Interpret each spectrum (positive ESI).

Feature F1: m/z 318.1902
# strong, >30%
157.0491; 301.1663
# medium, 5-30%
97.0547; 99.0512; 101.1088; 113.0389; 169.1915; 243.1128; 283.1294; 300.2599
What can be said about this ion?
Composition C15H28NO6+; not identified further. A better scan would help confirm this. Elutes at 1216 s.

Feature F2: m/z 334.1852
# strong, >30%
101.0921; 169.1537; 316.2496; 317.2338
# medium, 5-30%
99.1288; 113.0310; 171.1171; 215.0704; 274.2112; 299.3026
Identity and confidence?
Small ions: 171.1171 C13H15+. Elutes at 1219 s.

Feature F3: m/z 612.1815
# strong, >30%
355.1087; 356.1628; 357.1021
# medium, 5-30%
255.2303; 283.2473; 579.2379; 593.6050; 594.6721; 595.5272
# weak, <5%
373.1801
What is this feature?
Likely siloxane background ion. A better scan would help confirm this. Estimated probability 0.93. Elutes at 1238 s.

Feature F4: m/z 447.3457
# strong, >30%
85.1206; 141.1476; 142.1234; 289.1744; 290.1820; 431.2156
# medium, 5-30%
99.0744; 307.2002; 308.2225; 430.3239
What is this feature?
Ion formula probably C28H47O4+. Much of the strong signal is not assigned to this ion. Elutes at 1241 s.

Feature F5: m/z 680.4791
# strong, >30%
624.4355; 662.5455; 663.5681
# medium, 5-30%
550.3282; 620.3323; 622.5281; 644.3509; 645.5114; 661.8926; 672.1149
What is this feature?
Ion formula probably C42H67NO4P+. This ion alone may not settle the call. Elutes at 1276 s.

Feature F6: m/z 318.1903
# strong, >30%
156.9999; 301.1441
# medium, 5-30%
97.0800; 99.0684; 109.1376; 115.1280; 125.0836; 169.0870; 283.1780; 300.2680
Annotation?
Composition C15H28NO6+; not identified further. A better scan would help confirm this. Much of the strong signal is not assigned to this ion. Elutes at 1292 s.

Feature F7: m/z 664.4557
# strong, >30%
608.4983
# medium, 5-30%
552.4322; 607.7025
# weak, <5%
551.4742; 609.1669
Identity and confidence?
Ion formula probably C42H64O4P+. What was isolated is the M+1 isotope of that ion. Elutes at 1303 s.

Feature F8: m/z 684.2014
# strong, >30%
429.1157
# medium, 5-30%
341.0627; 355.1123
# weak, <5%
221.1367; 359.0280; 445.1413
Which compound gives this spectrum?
Likely siloxane background ion. A better scan would help confirm this. Estimated probability 0.93. Elutes at 1307 s.

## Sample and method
MS platform: LTQ Velos ETD
Study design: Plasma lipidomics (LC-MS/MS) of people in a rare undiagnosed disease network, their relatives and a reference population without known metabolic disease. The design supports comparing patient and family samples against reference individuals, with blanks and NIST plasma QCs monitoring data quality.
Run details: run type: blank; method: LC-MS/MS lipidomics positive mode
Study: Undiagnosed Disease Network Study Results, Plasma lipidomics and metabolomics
